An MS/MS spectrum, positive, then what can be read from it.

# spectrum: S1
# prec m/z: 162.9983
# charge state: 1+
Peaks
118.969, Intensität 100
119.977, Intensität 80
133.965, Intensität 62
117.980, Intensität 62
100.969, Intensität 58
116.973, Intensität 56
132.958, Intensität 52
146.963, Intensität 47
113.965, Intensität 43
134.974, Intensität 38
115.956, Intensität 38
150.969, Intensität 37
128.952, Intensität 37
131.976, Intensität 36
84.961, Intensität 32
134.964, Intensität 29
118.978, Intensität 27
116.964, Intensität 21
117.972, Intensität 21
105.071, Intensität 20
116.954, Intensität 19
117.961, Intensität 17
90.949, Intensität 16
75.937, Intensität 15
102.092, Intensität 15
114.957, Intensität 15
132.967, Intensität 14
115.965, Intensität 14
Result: Likely inorganic or metal-containing ion. It comes off at 0.3 min.

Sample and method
Species: Homo sapiens
MS platform: Q Exactive
Study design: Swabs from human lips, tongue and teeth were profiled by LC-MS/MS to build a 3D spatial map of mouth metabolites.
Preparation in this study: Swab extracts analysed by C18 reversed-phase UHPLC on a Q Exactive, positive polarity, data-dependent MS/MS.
Material: mouth swab
Method: C18 RP-UHPLC, Q Exactive, positive mode
Title: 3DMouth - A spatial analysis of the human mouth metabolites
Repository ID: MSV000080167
